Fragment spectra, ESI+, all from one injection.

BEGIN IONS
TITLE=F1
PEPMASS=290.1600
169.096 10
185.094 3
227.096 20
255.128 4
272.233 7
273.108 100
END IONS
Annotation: The ion is C13H24NO6+. A better scan would help confirm this. Some main peaks are unassigned, so the spectrum may be mixed. RT 0.2 min.

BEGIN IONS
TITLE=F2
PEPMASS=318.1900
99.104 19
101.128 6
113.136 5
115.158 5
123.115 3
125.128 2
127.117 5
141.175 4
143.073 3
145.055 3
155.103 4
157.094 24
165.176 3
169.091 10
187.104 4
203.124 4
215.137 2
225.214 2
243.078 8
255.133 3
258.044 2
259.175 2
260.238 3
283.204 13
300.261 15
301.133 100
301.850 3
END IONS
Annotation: The ion is C15H28NO6+. A better scan would help confirm this. Some main peaks are unassigned, so the spectrum may be mixed. RT 0.3 min.

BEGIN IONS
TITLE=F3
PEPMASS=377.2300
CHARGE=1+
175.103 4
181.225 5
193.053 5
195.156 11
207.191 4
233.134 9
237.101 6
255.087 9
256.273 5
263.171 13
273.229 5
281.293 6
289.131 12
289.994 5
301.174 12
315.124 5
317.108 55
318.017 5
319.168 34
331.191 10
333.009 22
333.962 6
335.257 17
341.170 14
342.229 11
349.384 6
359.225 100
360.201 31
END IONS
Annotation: Ion formula probably C20H34NaO5+. A better scan would help confirm this. Some main peaks are unassigned, so the spectrum may be mixed. RT 0.6 min.

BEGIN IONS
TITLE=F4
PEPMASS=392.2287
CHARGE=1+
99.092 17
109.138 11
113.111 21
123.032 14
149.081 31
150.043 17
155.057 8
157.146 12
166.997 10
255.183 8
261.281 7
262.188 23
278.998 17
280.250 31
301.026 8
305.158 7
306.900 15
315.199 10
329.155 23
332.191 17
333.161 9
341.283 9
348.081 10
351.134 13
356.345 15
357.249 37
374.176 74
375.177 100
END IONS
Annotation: Low-mass fragments fit 149.081 C6H13O4+, 99.092 C5H11N2+. RT 0.7 min.

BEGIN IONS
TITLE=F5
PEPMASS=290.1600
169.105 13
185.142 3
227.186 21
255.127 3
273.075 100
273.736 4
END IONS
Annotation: The ion is C13H24NO6+. A better scan would help confirm this. Some main peaks are unassigned, so the spectrum may be mixed. RT 0.8 min.

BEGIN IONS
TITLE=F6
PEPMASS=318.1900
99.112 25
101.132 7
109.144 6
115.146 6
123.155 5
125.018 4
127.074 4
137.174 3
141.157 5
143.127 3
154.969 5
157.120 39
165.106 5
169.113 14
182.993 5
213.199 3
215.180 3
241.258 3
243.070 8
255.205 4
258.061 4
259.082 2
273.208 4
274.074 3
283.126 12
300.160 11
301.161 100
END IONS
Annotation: The ion is C15H28NO6+. A better scan would help confirm this. RT 0.9 min.

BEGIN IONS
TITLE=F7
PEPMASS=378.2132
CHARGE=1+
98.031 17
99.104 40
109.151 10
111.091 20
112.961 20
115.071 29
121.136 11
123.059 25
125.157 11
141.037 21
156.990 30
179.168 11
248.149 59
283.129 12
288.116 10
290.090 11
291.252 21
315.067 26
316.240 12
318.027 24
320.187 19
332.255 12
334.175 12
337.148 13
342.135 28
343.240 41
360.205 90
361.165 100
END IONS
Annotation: Low-mass fragments fit 111.091 C6H11N2+. RT 1.0 min.

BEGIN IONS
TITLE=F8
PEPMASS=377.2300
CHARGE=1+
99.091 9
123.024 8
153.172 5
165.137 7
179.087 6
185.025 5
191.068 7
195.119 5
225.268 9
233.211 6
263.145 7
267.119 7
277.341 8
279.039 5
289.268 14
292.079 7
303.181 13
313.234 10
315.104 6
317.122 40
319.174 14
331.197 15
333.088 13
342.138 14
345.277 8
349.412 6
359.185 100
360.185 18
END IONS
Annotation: Ion formula probably C20H34NaO5+. A better scan would help confirm this. Some main peaks are unassigned, so the spectrum may be mixed. RT 1.1 min.

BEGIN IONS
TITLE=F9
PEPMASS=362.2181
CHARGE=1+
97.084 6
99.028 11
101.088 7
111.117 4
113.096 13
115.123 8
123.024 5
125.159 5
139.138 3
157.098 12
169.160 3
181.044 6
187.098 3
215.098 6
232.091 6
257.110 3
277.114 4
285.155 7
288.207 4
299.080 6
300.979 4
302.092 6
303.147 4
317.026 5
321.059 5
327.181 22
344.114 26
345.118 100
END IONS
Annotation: Precursor loses H2O + NH3 to 327.181. Low-mass fragments fit 157.098 C7H13N2O2+, 115.123 C6H15N2+. RT 1.2 min.

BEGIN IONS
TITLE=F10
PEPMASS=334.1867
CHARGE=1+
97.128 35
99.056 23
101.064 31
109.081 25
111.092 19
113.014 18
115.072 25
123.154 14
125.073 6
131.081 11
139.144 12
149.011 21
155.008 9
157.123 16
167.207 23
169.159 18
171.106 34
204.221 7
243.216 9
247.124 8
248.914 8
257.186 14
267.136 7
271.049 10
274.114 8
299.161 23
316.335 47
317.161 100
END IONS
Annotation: Precursor loses NH3 to 317.161. Low-mass fragments fit 169.159 C11H21O+, 157.123 C9H17O2+, 111.092 C6H11N2+, 99.056 C4H7N2O+. RT 1.3 min.

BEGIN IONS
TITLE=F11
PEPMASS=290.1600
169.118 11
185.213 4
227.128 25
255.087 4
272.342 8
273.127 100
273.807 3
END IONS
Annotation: The ion is C13H24NO6+. A better scan would help confirm this. Some main peaks are unassigned, so the spectrum may be mixed. RT 1.7 min.

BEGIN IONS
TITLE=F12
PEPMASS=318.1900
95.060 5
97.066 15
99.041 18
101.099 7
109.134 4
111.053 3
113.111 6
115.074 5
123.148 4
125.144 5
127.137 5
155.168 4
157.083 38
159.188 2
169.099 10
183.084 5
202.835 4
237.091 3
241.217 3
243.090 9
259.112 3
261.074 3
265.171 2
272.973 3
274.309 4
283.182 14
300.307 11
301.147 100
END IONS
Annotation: The ion is C15H28NO6+. A better scan would help confirm this. Some main peaks are unassigned, so the spectrum may be mixed. RT 1.7 min.

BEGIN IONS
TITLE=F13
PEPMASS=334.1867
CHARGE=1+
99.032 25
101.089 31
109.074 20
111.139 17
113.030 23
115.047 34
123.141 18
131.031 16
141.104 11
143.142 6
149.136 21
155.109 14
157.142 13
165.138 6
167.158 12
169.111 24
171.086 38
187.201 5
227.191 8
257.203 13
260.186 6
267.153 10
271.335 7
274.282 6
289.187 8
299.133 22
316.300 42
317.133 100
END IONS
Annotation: Ion formula probably C15H28NO7+. A better scan would help confirm this. Some main peaks are unassigned, so the spectrum may be mixed. RT 1.9 min.

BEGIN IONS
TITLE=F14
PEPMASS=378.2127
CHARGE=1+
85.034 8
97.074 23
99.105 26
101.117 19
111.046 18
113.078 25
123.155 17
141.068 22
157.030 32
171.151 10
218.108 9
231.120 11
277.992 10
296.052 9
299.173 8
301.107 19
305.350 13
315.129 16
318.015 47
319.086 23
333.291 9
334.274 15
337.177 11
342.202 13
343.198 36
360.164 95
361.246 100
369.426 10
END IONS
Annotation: Ion formula probably C17H32NO8+. A better scan would help confirm this. Some main peaks are unassigned, so the spectrum may be mixed. RT 2.0 min.

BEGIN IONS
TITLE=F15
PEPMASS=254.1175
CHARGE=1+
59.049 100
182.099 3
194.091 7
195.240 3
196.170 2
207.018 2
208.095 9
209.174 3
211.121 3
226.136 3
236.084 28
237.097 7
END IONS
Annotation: Low-mass fragments fit 59.049 C3H7O+. Formula candidates: C16H16NO2+ 0.77. If right, neutral C16H15NO2, [M+H]+. RT 2.3 min.

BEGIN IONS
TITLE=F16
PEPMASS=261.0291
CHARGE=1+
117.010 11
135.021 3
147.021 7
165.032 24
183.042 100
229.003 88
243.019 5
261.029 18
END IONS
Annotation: Probably not a sample metabolite as such: calcium adduct ion, CaC8H13O7+. RT 2.3 min.

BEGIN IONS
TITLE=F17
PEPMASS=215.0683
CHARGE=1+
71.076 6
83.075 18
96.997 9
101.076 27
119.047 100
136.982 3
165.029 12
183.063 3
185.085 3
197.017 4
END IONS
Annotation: Ion formula probably C11H12NaO3+. RT 2.3 min.

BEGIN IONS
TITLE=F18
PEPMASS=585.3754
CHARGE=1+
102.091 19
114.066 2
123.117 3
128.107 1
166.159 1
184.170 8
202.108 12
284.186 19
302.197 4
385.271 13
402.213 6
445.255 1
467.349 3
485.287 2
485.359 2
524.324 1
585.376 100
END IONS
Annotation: Fragment formulas: 385.271 C20H37N2O5+, 284.186 C15H26NO4+, 102.091 C5H12NO+. Ion formula probably C30H53N2O9+. RT 2.4 min.

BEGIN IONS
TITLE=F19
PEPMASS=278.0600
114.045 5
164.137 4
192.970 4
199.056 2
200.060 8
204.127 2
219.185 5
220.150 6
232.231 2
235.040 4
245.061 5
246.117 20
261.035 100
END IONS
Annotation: Precursor loses NH3 to 261.035. Formula candidates: C12H12N3O3S+ 0.53. If right, neutral C12H11N3O3S, [M+H]+. RT 2.4 min.

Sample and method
Sample origin: Homo sapiens
Mass spectrometer: LTQ Velos ETD
Study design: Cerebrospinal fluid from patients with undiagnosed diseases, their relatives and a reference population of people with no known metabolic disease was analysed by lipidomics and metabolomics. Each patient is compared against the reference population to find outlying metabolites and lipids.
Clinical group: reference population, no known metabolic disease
Method: LC-MS/MS lipidomics, positive mode
Material: cerebrospinal fluid
Study: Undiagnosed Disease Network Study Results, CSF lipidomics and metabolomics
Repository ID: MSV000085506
